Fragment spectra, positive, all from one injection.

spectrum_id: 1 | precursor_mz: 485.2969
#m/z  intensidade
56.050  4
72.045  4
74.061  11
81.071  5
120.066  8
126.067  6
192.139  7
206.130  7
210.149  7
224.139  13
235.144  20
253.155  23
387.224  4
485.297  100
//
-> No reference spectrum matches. Tentative formulas, best first: C23H41N4O7+ 0.11. Small ions: 126.067 C5H8N3O+, 120.066 C4H10NO3+. Collision energy 27.5.

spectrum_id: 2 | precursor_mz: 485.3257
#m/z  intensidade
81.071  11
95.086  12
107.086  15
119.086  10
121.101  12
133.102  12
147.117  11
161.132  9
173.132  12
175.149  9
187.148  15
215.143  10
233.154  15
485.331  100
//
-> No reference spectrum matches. No formula scored well. Small ions: 121.101 C9H13+, 107.086 C8H11+, 95.086 C7H11+. Collision energy 27.5.

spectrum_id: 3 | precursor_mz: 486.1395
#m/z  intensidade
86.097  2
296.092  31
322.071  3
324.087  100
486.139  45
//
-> Assigned ions: 324.087 C18H14NO5+, 296.092 C17H14NO4+. Best ion formula, uncertain: C24H24NO10+. Confidence 0.83. Collision energy 27.5.

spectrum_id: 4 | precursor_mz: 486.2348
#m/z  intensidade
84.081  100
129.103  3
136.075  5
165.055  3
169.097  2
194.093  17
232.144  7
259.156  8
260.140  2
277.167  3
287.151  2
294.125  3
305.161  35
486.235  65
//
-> Peaks explained: 305.161 C15H21N4O3+, 259.156 C14H19N4O+, 194.093 C9H12N3O2+, 84.081 C5H10N+. Likely formula C24H31N5O6 ([M+H]+, ion C24H32N5O6+). Confidence 0.76. Collision energy 27.5.

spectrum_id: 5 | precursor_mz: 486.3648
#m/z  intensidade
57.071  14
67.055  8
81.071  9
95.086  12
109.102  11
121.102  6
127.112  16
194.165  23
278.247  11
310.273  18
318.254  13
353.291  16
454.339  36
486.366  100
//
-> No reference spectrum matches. No formula scored well. Neutral losses: CH4O to 454.339. Small ions: 127.112 C8H15O+, 109.102 C8H13+, 95.086 C7H11+. Collision energy 27.5.

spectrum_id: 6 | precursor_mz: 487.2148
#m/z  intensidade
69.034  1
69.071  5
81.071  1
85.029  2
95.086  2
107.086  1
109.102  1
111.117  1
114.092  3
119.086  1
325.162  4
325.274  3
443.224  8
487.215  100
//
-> Best ion formula, uncertain: C21H36NaO11+. This spectrum alone may not be enough to confirm it. Confidence 0.62. Collision energy 27.5.

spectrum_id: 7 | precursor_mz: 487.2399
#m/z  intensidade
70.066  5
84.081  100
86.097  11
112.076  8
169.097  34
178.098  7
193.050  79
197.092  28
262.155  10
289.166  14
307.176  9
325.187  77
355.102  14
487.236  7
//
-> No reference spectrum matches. Tentative formulas, best first: C21H35N4O9+ 0.18. Neutral losses: C6H10O5 to 325.187. Small ions: 169.097 C8H13N2O2+, 86.097 C5H12N+, 84.081 C5H10N+. Possible markers: 84.081 (lysine or pipecolate immonium). Collision energy 27.5.

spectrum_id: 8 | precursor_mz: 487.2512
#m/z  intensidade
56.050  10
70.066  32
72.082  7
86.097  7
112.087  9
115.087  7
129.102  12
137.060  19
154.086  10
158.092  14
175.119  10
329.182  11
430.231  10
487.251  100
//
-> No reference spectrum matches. No formula scored well. Small ions: 158.092 C6H12N3O2+, 154.086 C8H12NO2+, 129.102 C6H13N2O+. Collision energy 27.5.

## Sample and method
Source given for the study: Astragalus membranaceus
Mass spectrometer: Q Exactive
Project: Reference metabolome of Astragalus membranaceus, several tissues, redundant spectra removed
